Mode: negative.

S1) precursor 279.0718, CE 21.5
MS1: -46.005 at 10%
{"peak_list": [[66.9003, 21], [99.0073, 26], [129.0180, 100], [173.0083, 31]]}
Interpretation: Best ion formula, uncertain: C10H15O9-. This scan alone may not settle the call. Retention 3.7 min.

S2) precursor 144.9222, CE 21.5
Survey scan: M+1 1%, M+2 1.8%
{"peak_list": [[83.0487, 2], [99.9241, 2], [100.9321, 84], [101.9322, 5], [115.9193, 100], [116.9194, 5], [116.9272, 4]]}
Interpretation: Likely inorganic or metal-containing ion. Estimated probability 0.80. Retention 3.7 min.

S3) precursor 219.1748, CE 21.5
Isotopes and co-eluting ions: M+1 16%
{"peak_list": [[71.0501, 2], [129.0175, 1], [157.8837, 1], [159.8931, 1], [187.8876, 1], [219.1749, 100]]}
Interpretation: Best ion formula, uncertain: C15H23O-. This scan alone may not settle the call. Retention 3.7 min.

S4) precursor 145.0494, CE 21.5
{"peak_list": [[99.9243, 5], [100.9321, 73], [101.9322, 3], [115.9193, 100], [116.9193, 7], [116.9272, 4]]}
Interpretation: Likely inorganic or metal-containing ion. Estimated probability 0.80. The spectrum may be mixed. Retention 3.7 min.

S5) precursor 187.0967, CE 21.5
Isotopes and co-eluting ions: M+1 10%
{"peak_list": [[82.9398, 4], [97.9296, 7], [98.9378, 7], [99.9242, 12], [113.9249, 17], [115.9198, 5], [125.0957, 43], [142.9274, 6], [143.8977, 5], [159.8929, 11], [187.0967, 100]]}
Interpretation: Likely inorganic or metal-containing ion. This scan alone may not settle the call. Estimated probability 0.78. Retention 3.7 min.

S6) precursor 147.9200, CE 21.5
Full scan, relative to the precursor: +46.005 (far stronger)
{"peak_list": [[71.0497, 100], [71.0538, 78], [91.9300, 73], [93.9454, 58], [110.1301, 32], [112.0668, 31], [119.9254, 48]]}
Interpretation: Likely inorganic or metal-containing ion. Estimated probability 0.80. Retention 3.7 min.

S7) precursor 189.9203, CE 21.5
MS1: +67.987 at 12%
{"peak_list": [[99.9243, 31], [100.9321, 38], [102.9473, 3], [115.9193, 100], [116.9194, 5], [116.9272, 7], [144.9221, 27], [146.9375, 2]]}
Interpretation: Likely inorganic or metal-containing ion. Estimated probability 0.80. Retention 3.7 min.

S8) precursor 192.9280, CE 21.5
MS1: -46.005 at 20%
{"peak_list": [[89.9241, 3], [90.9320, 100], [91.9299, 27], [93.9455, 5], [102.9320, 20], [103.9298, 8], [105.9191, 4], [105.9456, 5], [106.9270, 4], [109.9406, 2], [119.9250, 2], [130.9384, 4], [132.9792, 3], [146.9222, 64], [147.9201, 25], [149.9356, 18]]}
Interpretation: Likely inorganic or metal-containing ion. Estimated probability 0.80. Retention 3.7 min.

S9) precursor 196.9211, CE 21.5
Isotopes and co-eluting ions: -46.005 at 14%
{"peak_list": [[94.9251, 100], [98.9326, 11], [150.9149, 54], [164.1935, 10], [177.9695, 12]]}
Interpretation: Likely inorganic or metal-containing ion. Estimated probability 0.65. Retention 3.7 min.

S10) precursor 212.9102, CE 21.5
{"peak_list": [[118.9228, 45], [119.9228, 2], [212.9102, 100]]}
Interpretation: Likely inorganic or metal-containing ion. Estimated probability 0.80. Retention 3.7 min.

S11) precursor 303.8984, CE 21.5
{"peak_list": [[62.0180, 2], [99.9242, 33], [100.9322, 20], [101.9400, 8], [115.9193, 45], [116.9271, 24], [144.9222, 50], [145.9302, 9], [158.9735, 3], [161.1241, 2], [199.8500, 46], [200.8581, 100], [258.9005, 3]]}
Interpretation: Likely inorganic or metal-containing ion. Estimated probability 0.80. Retention 3.7 min.

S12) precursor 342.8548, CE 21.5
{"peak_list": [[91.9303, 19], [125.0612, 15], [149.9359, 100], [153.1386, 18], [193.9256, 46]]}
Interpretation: Likely inorganic or metal-containing ion. This scan alone may not settle the call. Estimated probability 0.78. Retention 3.8 min.

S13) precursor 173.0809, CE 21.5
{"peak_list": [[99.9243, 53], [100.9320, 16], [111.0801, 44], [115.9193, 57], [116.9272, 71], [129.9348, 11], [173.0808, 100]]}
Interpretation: Likely inorganic or metal-containing ion. Estimated probability 0.80. Retention 3.8 min.

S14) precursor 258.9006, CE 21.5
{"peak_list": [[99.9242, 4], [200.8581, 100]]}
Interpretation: Likely inorganic or metal-containing ion. This scan alone may not settle the call. Estimated probability 0.78. Retention 3.8 min.

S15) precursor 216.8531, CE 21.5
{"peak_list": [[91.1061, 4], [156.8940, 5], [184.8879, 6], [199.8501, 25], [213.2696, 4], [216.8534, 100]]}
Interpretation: Likely inorganic or metal-containing ion. Estimated probability 0.65. Retention 3.8 min.

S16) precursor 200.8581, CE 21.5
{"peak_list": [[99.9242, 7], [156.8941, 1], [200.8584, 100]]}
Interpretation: Likely inorganic or metal-containing ion. This scan alone may not settle the call. Estimated probability 0.78. Retention 3.8 min.

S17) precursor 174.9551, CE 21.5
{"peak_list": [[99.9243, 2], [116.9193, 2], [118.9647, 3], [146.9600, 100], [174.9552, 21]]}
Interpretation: Likely inorganic or metal-containing ion. Estimated probability 0.80. Retention 3.8 min.

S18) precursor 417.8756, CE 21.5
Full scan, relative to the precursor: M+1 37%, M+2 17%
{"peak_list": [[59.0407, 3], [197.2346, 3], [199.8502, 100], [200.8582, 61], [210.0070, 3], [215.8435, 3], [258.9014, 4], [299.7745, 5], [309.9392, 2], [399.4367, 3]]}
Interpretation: Likely inorganic or metal-containing ion. Estimated probability 0.80. Retention 3.8 min.

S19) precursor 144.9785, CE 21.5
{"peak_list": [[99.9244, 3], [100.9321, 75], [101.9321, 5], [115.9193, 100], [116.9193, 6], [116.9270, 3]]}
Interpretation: Likely inorganic or metal-containing ion. Estimated probability 0.80. The spectrum may be mixed. Retention 3.8 min.

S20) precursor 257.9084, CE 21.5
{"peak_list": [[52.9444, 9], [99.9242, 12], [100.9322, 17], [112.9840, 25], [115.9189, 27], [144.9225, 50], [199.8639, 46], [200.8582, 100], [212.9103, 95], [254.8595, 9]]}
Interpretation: Likely inorganic or metal-containing ion. Estimated probability 0.80. Retention 3.8 min.

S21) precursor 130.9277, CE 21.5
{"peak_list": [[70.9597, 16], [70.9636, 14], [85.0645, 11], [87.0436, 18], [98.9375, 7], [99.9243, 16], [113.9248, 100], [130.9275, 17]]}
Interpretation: Likely inorganic or metal-containing ion. Estimated probability 0.80. Retention 3.8 min.

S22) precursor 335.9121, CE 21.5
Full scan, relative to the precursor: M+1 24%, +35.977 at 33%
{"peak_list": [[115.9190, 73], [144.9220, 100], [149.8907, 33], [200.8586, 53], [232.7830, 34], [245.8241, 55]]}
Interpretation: Likely inorganic or metal-containing ion. Estimated probability 0.80. Retention 3.8 min.

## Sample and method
Organism: Solanum lycopersicum
Acquired on: Thermo Q Exactive Plus Orbitrap
Sample: extract: isopropanol/chloroform/methanol lipid extraction; material: roots; strain: Moneymaker; treatment: hypoxia (48 h waterlogging); method: C30 reversed phase, negative mode; chromatography: Reversed phase; Thermo Accucore C30 (150 x 2.1mm,2.6um)
Data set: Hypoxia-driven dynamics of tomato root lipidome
